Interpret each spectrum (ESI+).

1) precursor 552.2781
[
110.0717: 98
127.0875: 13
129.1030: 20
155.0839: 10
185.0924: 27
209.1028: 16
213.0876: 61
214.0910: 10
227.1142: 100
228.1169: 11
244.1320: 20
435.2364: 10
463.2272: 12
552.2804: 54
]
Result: Likely formula C24H37N7O8 ([M+H]+, ion C24H38N7O8+). Confidence 0.74. Elutes at 109 s.
Annotated peaks: 552.2804 = C24H38N7O8+ (precursor) | 435.2364 = C20H31N6O5+ (C4H7NO3 lost) | 244.1320 = C11H14N7+ | 227.1142 = C8H19O7+ | 213.0876 = C9H13N2O4+ | 209.1028 = C8H17O6+ | 129.1030 = C6H13N2O+ | 127.0875 = C6H11N2O+ | 110.0717 = C5H8N3+

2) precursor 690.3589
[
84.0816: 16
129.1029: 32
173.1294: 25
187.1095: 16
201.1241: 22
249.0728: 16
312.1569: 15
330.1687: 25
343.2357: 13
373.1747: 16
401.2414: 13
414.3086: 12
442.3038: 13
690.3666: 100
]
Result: By mass alone: 173.1294 C8H17N2O2+, 129.1029 C6H13N2O+, 84.0816 C5H10N+. Elutes at 69 s.

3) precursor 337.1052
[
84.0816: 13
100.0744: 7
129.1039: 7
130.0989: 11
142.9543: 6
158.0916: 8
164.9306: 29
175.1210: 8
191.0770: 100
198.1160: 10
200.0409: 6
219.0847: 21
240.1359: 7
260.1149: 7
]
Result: By mass alone: 84.0816 C5H10N+. Elutes at 13 s.

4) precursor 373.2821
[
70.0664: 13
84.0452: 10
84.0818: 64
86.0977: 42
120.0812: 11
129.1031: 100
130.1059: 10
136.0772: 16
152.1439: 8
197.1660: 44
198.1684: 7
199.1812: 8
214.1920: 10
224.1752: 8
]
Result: [M+H]+ of C18H36N4O4; a weak lead is Lys-Ile-Leu, CCC(C)C(NC(=O)C(N)CCCCN)C(=O)NC(CC(C)C)C(=O)O or something close to it. Confidence 0.52. Elutes at 90 s.
Annotated peaks: 214.1920 = C11H24N3O+ (C7H13NO3 lost) | 199.1812 = C11H23N2O+ (C7H14N2O3 lost) | 197.1660 = C11H21N2O+ (C7H16N2O3 lost) | 152.1439 = C10H18N+ | 136.0772 = C8H10NO+ | 129.1031 = C6H13N2O+ | 120.0812 = C8H10N+ | 86.0977 = C5H12N+ | 84.0818 = C5H10N+ | 84.0452 = C4H6NO+ | 70.0664 = C4H8N+

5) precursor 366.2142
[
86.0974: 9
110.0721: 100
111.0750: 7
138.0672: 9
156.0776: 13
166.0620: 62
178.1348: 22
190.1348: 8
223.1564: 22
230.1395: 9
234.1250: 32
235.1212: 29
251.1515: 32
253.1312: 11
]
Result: [M+H]+ of C17H27N5O4; a weak lead is CCC(C)C(N)C(=O)NC(Cc1cnc[nH]1)C(=O)N1CCCC1C(=O)O or something close to it. Confidence 0.52. Elutes at 26 s.
Chance of each structure for C17H27N5O4 [M+H]+: CC(C)CC(N)C(=O)NC(Cc1cnc[nH]1)C(=O)N1CCCC1C(=O)O: 30% | CCC(C)C(N)C(=O)NC(Cc1cnc[nH]1)C(=O)N1CCCC1C(=O)O: 20% | none of these: 50%
Annotated peaks: 253.1312 = C11H17N4O3+ (C6H11NO lost) | 251.1515 = C12H19N4O2+ (C5H9NO2 lost) | 235.1212 = C11H15N4O2+ (C6H13NO2 lost) | 234.1250 = C12H16N3O2+ (C5H12N2O2 lost) | 230.1395 = C11H20NO4+ (C6H8N4 lost) | 223.1564 = C11H19N4O+ (C6H9NO3 lost) | 190.1348 = C11H16N3+ (C6H12N2O4 lost) | 178.1348 = C10H16N3+ (C7H12N2O4 lost) | 166.0620 = C7H8N3O2+ | 156.0776 = C6H10N3O2+ | 138.0672 = C6H8N3O+ | 110.0721 = C5H8N3+ | 86.0974 = C5H12N+

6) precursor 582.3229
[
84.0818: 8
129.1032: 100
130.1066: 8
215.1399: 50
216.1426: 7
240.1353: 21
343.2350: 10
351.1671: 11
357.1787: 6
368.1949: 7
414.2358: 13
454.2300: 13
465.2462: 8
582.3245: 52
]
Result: By mass alone: 129.1032 C6H13N2O+, 84.0818 C5H10N+. Elutes at 44 s.

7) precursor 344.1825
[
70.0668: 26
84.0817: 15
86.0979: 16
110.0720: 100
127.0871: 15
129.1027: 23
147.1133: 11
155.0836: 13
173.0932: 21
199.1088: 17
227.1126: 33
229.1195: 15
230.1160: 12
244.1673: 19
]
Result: Likely formula C15H25N3O6 ([M+H]+, ion C15H26N3O6+). This scan alone may not settle the call. Confidence 0.88. Elutes at 46 s.
Chance of each structure for C15H25N3O6 [M+H]+: Pro-Glu-Val, CC(C)C(NC(=O)C(CCC(=O)O)NC(=O)C1CCCN1)C(=O)O: 16% | none of these: 84%
Annotated peaks: 244.1673 = C11H22N3O3+ (C4H4O3 lost) | 230.1160 = C9H16N3O4+ (C6H10O2 lost) | 229.1195 = C10H17N2O4+ (C5H9NO2 lost) | 199.1088 = C9H15N2O3+ (C6H11NO3 lost) | 173.0932 = C7H13N2O3+ (C8H13NO3 lost) | 155.0836 = C7H11N2O2+ (C8H15NO4 lost) | 147.1133 = C6H15N2O2+ (C9H11NO4 lost) | 129.1027 = C6H13N2O+ | 127.0871 = C6H11N2O+ | 110.0720 = C5H8N3+ | 86.0979 = C5H12N+ | 84.0817 = C5H10N+

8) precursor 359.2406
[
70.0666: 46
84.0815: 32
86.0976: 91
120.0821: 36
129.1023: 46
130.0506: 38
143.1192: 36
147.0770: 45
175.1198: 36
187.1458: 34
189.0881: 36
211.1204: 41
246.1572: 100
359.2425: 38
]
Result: Tentative composition C15H31N6O4+. Confidence 0.85. Elutes at 28 s.
Annotated peaks: 359.2425 = C15H31N6O4+ (precursor) | 246.1572 = C9H20N5O3+ (C6H11NO lost) | 211.1204 = C9H15N4O2+ (C6H16N2O2 lost) | 189.0881 = C7H13N2O4+ (C8H18N4 lost) | 187.1458 = C9H19N2O2+ (C6H12N4O2 lost) | 175.1198 = C6H15N4O2+ (C9H16N2O2 lost) | 147.0770 = C5H11N2O3+ | 143.1192 = C7H15N2O+ | 130.0506 = C5H8NO3+ | 129.1023 = C6H13N2O+ | 120.0821 = C8H10N+ | 86.0976 = C5H12N+ | 84.0815 = C5H10N+

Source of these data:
Instrument: impact HD
Sample: treatment: reference chemical compound mix; time: 48 h; material: culture medium; setting: anaerobic; medium: diluted BHI; run type: medium control; extract: methanol-water (1:1)
Title: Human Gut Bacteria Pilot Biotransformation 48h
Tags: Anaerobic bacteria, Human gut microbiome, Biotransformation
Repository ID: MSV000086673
